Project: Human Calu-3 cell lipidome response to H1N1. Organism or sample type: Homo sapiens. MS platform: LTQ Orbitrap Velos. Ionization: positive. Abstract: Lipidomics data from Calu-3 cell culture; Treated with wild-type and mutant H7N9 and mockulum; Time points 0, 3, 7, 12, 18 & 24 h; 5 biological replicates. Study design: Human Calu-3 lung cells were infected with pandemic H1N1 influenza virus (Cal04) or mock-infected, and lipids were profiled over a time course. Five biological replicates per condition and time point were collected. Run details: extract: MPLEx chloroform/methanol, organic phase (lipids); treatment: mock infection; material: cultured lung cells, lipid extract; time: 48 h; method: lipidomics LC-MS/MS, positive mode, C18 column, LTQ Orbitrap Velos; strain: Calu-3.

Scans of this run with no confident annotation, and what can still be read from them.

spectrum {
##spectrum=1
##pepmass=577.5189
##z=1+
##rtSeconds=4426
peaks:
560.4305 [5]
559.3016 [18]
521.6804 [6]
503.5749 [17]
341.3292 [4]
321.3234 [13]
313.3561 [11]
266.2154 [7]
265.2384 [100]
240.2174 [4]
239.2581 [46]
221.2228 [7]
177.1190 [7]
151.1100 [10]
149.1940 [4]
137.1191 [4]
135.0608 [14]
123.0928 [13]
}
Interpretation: The ion is C37H69O4+. A better scan would help confirm this.

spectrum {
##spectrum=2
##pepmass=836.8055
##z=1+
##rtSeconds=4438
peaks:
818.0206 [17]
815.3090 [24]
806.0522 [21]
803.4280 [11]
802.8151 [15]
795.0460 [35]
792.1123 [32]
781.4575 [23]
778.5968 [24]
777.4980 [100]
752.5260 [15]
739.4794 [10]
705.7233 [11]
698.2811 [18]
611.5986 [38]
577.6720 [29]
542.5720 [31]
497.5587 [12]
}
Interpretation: Ion formula probably C53H106NO5+.

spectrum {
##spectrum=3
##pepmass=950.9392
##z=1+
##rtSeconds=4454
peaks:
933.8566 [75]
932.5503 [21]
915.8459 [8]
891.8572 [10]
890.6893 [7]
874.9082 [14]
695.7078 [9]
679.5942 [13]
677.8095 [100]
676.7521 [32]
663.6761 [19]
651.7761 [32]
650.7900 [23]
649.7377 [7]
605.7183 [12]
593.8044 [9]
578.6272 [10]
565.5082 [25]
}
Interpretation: Ion formula probably C61H122NO5+. The selected precursor is its M+2 isotope peak.

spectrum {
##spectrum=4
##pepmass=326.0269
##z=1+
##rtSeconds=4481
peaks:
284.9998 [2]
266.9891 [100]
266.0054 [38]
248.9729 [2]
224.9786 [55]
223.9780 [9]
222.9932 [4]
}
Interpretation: Formula candidates: C12H12N3O4S2+ (84% of fragment height). The first would be C12H11N3O4S2 as [M+H]+. If C12H12N3O4S2+: peaks explained: 266.9891 C10H7N2O3S2+, 266.0054 C10H8N3O2S2+, 224.9786 C8H5N2O2S2+. Neutral losses: C2H4O2 to 266.0054.

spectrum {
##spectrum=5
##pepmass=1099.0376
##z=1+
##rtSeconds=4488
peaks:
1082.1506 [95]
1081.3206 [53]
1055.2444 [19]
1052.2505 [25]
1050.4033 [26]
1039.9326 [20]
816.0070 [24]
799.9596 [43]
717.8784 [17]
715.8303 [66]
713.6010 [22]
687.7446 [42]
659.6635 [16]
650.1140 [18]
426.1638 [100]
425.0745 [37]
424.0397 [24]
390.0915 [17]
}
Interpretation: Ion formula probably C71H136NO6+.

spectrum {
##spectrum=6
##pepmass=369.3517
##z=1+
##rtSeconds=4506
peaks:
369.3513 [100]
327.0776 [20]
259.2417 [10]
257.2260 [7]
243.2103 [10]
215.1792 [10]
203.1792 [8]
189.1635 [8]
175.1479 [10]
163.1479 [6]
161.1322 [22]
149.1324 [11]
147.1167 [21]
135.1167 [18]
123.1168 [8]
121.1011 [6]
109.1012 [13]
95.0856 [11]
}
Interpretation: Tentatively Cholesterol, CC(C)CCCC(C)C1CCC2C3CC=C4CC(O)CCC4(C)C3CCC12C or a related isomer (C27H46O, [M+H-H2O]+). Class: Steroids and steroid derivatives. Estimated probability 0.61.
Ranked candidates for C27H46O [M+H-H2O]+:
- Cholesterol, CC(C)CCCC(C)C1CCC2C3CC=C4CC(O)CCC4(C)C3CCC12C 31%
- none of these 69%
Fragment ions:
- 95.0856 C7H11+
- 109.1012 C8H13+
- 121.1011 C9H13+
- 123.1168 C9H15+
- 135.1167 C10H15+
- 147.1167 C11H15+
- 149.1324 C11H17+
- 161.1322 C12H17+
- 163.1479 C12H19+
- 175.1479 C13H19+ loss of C14H26
- 189.1635 C14H21+ loss of C13H24
- 203.1792 C15H23+ loss of C12H22
- 215.1792 C16H23+ loss of C11H22
- 243.2103 C18H27+ loss of C9H18
- 257.2260 C19H29+ loss of C8H16
- 259.2417 C19H31+ loss of C8H14
- 369.3513 C27H45+ precursor

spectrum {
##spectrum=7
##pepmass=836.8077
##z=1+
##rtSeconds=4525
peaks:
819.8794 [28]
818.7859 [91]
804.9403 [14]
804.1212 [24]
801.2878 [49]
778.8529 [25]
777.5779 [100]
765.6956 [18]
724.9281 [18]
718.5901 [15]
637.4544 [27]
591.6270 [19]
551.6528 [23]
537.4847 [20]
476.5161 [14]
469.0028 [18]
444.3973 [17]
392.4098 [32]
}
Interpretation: Ion formula probably C53H106NO5+.

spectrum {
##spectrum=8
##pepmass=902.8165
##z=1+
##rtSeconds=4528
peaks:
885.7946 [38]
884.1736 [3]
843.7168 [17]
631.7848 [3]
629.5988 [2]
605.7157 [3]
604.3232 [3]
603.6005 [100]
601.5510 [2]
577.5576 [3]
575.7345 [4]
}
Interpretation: Ion formula probably C57H108NO6+.

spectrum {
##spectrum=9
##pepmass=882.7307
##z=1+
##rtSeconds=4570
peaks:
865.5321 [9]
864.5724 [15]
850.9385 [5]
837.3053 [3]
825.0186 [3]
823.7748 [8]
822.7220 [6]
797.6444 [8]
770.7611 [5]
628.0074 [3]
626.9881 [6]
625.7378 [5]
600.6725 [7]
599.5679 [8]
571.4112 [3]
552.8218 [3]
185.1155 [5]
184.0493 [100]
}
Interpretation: Ion formula probably C52H101NO7P+. A better scan would help confirm this. Estimated probability 0.72.

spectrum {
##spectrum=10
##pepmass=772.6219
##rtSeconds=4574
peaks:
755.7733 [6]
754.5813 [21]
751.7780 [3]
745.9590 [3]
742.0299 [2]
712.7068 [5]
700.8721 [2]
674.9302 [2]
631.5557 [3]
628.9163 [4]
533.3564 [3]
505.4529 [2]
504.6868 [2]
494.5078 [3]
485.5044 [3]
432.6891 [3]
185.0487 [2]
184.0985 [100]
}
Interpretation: Ion formula probably C44H87NO7P+. A better scan would help confirm this.

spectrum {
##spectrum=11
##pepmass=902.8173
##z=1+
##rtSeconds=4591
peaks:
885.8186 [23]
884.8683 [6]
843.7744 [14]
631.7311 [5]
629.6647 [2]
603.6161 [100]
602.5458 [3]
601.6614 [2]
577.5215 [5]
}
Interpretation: The ion is C57H108NO6+. A better scan would help confirm this.

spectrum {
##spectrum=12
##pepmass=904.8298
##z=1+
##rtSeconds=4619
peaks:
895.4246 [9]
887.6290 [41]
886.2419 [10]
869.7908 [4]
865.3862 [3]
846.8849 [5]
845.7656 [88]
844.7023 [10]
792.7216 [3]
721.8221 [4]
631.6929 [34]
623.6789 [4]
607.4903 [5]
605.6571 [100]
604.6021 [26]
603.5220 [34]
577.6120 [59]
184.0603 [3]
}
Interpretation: Ion formula probably C57H110NO6+.

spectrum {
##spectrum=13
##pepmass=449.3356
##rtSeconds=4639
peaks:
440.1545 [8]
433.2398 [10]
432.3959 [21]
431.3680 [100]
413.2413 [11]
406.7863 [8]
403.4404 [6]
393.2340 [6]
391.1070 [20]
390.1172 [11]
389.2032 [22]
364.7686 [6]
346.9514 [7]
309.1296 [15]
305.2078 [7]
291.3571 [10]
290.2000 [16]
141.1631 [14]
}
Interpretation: By mass alone: 141.1631 C10H21+.

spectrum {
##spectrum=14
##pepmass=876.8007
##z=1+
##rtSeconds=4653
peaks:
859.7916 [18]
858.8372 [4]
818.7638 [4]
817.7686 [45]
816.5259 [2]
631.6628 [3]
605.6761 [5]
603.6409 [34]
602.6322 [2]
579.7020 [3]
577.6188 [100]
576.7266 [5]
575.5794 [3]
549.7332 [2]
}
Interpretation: Ion formula probably C55H106NO6+.

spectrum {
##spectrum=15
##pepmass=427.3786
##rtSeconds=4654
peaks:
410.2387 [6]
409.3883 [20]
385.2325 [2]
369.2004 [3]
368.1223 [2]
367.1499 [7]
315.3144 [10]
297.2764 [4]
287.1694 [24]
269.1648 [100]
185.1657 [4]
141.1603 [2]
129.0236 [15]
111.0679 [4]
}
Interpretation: The ion is C26H51O4+. A better scan would help confirm this. Some main peaks are unassigned, so the spectrum may be mixed.

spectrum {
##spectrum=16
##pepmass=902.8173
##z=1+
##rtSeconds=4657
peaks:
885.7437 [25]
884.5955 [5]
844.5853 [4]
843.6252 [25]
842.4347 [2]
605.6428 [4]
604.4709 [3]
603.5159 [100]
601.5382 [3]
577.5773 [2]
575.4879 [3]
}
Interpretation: Ion formula probably C57H108NO6+. Some main peaks are unassigned, so the spectrum may be mixed.

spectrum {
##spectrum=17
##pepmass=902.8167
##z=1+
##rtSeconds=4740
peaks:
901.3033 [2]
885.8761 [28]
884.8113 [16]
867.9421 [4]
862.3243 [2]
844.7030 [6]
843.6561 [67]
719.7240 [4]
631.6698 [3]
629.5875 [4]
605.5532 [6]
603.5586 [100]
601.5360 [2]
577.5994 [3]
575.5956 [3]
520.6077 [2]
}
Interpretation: The ion is C57H108NO6+.

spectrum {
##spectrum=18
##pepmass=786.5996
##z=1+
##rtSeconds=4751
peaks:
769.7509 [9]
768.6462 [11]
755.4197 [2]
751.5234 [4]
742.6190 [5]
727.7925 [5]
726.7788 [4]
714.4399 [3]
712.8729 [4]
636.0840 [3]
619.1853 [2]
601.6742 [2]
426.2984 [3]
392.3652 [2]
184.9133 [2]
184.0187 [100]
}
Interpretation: Ion formula probably C44H85NO8P+.

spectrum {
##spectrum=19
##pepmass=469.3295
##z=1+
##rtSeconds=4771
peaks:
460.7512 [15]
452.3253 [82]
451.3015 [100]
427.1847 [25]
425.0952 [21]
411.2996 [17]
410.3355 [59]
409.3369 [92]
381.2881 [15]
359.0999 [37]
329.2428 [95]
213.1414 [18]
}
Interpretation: Ion formula probably C28H46NaO4+. A better scan would help confirm this.

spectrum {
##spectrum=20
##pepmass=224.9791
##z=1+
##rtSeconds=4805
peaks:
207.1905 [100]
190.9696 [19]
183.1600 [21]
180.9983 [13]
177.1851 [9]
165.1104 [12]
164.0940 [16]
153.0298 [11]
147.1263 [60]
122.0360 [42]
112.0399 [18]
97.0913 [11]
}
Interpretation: Unknown.

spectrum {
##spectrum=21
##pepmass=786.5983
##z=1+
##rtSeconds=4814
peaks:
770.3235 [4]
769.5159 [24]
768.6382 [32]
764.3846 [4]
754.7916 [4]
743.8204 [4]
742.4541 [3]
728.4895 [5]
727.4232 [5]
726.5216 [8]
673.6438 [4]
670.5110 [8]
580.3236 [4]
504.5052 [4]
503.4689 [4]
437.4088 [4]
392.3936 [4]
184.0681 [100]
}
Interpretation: Ion formula probably C44H85NO8P+. Some main peaks are unassigned, so the spectrum may be mixed.

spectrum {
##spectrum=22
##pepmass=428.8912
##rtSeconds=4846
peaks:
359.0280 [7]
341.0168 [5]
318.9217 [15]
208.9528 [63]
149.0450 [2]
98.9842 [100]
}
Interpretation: Likely Tris(1,3-dichloro-2-propyl) phosphate, O=P(OC(CCl)CCl)(OC(CCl)CCl)OC(CCl)CCl or a close isomer (C9H15Cl6O4P, [M+H]+). Class: Organic phosphoric acids and derivatives. Estimated probability 0.77.
Ranked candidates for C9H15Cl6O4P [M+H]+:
- Tris(1,3-dichloro-2-propyl) phosphate, O=P(OC(CCl)CCl)(OC(CCl)CCl)OC(CCl)CCl 40%
- none of these 60%
Fragment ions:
- 208.9528 C3H8Cl2O4P+

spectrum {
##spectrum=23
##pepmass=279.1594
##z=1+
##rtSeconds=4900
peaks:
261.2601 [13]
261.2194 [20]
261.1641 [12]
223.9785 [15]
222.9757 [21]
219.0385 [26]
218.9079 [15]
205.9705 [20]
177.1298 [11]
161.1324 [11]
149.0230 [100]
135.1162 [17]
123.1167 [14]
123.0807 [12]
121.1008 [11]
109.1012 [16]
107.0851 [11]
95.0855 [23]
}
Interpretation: Ion C16H23O4+, likely [M+H]+ of C16H22O4; structure open. Class: Benzene and substituted derivatives. Estimated probability 0.74.
Ranked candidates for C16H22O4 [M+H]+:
- Dibutyl phthalate, CCCCOC(=O)c1ccccc1C(=O)OCCCC 7%
- Octyl hydrogen phthalate, CCCCCCCCOC(=O)c1ccccc1C(=O)O 5%
- Diisobutyl phthalate, CC(C)COC(=O)c1ccccc1C(=O)OCC(C)C 4%
- none of these 84%
Fragment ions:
- 95.0855 C7H11+ loss of C9H12O4
- 107.0851 C8H11+ loss of C8H12O4
- 109.1012 C8H13+ loss of C8H10O4
- 121.1008 C9H13+ loss of C7H10O4
- 123.0807 C8H11O+ loss of C8H12O3
- 123.1167 C9H15+ loss of C7H8O4
- 135.1162 C10H15+ loss of C6H8O4
- 149.0230 C8H5O3+ loss of C8H18O
- 161.1324 C12H17+ loss of C4H6O4

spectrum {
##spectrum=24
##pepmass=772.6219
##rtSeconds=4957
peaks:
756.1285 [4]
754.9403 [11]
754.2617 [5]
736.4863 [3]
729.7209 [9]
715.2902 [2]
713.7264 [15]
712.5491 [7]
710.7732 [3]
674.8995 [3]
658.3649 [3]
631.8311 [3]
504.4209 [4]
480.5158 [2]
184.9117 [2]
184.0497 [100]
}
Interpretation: Ion formula probably C44H87NO7P+. Estimated probability 0.74.

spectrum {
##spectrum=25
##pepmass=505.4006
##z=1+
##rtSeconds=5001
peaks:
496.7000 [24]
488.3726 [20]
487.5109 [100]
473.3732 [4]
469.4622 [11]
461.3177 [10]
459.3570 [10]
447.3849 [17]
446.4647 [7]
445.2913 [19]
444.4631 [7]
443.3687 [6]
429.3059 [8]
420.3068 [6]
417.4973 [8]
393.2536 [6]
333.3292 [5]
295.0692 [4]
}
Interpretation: Neutral losses: NH3 to 488.3726, C2H6O to 459.3570.
